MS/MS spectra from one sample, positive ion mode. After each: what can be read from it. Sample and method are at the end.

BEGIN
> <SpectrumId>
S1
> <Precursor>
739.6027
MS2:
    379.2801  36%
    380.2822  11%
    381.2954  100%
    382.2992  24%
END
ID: The ion is C42H84NaO8+. This scan alone may not settle the call. Retention time: 8.9 min.

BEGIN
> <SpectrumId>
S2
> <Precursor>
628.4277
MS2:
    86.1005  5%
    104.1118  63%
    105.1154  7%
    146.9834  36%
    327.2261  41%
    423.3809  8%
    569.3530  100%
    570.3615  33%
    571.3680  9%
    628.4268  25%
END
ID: The ion is C32H64NNaO7P+. Retention time: 8.9 min.

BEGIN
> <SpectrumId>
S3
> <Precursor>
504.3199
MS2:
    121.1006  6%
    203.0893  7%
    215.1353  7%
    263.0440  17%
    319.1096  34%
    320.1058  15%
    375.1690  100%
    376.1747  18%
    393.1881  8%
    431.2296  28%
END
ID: Ion formula probably C29H47NO4P+. This scan alone may not settle the call. Retention time: 9.0 min.

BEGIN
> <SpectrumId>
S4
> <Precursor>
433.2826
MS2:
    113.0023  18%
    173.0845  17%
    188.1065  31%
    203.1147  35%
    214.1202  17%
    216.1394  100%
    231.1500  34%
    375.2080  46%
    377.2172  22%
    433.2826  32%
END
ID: Likely CCOc1ccc2c(c1)C(C)=CC(C)(C)N2c1cc(OCC)cc2c1NC(C)(C)C=C2C (C28H36N2O2, [M+H]+). Likely class: Quinolines and derivatives. This scan alone may not settle the call. Estimated probability 0.75. Retention time: 9.1 min.
Structure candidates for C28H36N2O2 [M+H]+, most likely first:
  75% CCOc1ccc2c(c1)C(C)=CC(C)(C)N2c1cc(OCC)cc2c1NC(C)(C)C=C2C
  25% not listed

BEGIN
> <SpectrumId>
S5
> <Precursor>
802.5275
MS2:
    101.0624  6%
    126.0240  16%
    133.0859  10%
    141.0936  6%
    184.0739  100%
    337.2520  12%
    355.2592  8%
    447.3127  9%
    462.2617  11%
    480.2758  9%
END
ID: Ion formula probably C44H78NNaO8P+. This ion alone may not settle the call. Estimated probability 0.71. Retention time: 9.1 min.

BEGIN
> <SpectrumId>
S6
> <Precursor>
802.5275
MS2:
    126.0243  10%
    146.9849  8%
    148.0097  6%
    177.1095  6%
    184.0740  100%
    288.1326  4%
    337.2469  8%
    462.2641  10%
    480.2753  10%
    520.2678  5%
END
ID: Ion formula probably C44H78NNaO8P+. This ion alone may not settle the call. Estimated probability 0.73. Retention time: 9.2 min.

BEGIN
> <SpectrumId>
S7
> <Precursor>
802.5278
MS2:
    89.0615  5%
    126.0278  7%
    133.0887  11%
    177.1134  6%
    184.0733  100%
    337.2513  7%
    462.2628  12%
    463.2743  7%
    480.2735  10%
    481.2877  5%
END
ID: Ion formula probably C44H78NNaO8P+. Likely class: Glycerophospholipids. This ion alone may not settle the call. Estimated probability 0.88. Retention time: 9.2 min.

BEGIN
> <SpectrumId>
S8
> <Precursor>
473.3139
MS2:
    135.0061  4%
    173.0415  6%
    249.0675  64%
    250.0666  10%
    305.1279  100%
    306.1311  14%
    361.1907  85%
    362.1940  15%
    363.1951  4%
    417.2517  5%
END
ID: Ion formula probably C29H46O3P+. This ion alone may not settle the call. Retention time: 9.6 min.

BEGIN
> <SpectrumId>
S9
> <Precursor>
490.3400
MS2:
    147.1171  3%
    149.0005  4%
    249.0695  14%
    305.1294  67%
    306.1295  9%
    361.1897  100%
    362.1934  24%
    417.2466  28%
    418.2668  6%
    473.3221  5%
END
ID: Ion formula probably C29H49NO3P+. This scan alone may not settle the call. Retention time: 9.6 min.

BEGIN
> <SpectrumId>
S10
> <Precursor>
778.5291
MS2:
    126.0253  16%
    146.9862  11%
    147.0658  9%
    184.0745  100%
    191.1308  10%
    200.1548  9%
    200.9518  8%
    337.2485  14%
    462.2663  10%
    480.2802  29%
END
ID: Likely formula C44H76NO8P ([M+H]+, ion C44H77NO8P+). This scan alone may not settle the call. Estimated probability 0.71. Retention time: 9.6 min.

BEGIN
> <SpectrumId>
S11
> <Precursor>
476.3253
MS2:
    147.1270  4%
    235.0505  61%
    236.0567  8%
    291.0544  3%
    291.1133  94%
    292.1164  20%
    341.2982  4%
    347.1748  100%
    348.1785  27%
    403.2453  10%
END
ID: The ion is C28H47NO3P+. This scan alone may not settle the call. Retention time: 9.7 min.

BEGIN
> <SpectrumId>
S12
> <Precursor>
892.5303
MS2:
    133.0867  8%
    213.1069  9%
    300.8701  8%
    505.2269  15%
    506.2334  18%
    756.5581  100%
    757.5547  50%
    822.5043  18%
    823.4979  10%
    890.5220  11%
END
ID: By mass alone: 133.0867 C6H13O3+. No confident formula. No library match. Retention time: 9.8 min.

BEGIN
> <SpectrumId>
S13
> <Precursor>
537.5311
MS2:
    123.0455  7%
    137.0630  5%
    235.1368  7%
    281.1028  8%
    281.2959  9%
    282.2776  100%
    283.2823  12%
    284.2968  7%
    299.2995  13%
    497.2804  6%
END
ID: The ion is C34H69N2O2+. This scan alone may not settle the call. Retention time: 10.1 min.

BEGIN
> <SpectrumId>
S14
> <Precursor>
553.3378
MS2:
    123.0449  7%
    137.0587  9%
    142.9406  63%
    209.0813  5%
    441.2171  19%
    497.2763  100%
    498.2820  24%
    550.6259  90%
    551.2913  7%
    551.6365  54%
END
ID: By mass alone: 123.0449 C7H7O2+. No confident formula. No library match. Retention time: 10.3 min.

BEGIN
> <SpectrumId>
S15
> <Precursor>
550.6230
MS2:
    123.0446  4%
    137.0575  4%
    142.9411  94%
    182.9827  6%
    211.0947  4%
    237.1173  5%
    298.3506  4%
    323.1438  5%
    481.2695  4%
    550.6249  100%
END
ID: Reads as inorganic or metal-containing ion. Estimated probability 0.80. Retention time: 10.6 min.

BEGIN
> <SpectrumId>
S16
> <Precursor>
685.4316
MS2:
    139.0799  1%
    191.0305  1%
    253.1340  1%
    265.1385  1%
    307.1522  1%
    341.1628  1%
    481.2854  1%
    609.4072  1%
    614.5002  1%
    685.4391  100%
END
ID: Ion formula probably C42H63NaO4P+. This ion alone may not settle the call. Retention time: 11.9 min.

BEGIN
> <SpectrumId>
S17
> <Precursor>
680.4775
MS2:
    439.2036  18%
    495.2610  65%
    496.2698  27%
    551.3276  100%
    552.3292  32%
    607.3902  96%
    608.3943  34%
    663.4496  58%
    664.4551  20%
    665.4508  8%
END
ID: Ion formula probably C42H67NO4P+. This scan alone may not settle the call. Retention time: 12.0 min.

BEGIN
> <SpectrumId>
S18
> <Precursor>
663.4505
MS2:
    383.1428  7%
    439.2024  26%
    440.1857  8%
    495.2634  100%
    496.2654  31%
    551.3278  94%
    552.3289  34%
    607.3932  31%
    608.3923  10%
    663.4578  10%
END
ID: Mass differences fit C4H8 to 607.3932. The ion is C42H64O4P+. This scan alone may not settle the call. Retention time: 12.0 min.

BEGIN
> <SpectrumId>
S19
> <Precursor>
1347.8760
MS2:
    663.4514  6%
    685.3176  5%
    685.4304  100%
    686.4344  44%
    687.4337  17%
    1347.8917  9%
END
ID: Ion formula probably C84H126NaO8P2+. This ion alone may not settle the call. Much of the strong signal is not assigned to this ion. Retention time: 12.0 min.

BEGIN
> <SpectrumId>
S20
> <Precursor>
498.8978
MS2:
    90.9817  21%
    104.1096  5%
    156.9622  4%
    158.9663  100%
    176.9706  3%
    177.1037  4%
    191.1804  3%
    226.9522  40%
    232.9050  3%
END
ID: Reads as salt cluster ion (C7H3O10F6Na6+). Estimated probability 0.96. Retention time: 13.3 min.

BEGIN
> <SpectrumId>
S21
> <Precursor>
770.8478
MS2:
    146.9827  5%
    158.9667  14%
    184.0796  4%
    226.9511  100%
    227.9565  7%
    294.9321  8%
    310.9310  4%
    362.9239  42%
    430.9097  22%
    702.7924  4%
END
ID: Reads as salt cluster ion (C11H7O18F6Na10+). This scan alone may not settle the call. Estimated probability 0.88. Retention time: 13.3 min.

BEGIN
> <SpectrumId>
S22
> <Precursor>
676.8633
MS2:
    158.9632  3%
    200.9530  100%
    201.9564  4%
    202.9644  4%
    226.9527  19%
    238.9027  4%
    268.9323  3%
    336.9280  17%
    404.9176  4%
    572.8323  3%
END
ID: Reads as inorganic or metal-containing ion. Estimated probability 0.80. Retention time: 13.3 min.

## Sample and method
Organism or sample type: Mus musculus
Mass spectrometer: maXis 4G
Preparation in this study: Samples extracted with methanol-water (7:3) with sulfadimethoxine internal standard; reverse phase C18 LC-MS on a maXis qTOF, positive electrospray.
Extract: methanol-water (7:3)
Treatment: taurocholic acid gavage
Material: ileum
Dataset: Bile acids gavage experiment
Keywords: bile acids, mice
Accession: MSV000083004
